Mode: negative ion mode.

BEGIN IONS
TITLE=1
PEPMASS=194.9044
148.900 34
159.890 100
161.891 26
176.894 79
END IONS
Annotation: Reads as inorganic or metal-containing ion. This scan alone may not settle the call. (p = 0.78) The spectrum may be mixed. tR 7.9 min. CE 15.

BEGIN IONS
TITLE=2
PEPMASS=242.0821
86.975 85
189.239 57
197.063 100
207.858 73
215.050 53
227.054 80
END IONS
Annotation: The ion is C14H12NO3-. This scan alone may not settle the call. Some main peaks are unassigned, so the spectrum may be mixed. tR 8.0 min. CE 15.

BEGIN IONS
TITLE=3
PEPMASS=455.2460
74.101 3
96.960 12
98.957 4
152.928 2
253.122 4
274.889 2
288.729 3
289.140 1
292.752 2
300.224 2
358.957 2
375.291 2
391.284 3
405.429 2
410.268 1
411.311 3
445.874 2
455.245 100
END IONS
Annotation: The ion is C24H39O6S-. This scan alone may not settle the call. tR 8.2 min. CE 15.

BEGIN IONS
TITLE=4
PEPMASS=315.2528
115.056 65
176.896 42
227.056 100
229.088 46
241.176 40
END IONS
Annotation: The ion is C18H35O4-. This scan alone may not settle the call. Some main peaks are unassigned, so the spectrum may be mixed. tR 8.4 min. CE 15.

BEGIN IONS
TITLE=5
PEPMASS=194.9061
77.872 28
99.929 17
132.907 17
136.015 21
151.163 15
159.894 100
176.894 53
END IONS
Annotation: Reads as inorganic or metal-containing ion. This scan alone may not settle the call. (p = 0.78) The spectrum may be mixed. tR 8.4 min. CE 15.

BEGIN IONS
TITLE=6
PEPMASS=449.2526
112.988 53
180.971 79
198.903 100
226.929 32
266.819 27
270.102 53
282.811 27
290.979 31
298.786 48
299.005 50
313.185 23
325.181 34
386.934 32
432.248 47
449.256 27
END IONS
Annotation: Tentative composition C25H37O7-. This scan alone may not settle the call. Some main peaks are unassigned, so the spectrum may be mixed. tR 8.4 min. CE 15.

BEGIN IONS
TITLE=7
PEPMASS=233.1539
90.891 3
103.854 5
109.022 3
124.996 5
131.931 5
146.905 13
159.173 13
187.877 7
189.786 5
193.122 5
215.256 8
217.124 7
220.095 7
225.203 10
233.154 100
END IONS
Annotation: Tentative composition C15H21O2-. This scan alone may not settle the call. tR 8.6 min. CE 15.

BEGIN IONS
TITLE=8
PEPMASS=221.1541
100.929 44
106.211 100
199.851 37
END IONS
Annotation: Tentative composition C14H21O2-. This scan alone may not settle the call. Some main peaks are unassigned, so the spectrum may be mixed. tR 8.7 min. CE 15.

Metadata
MS platform: Waters SYNAPT G2-S
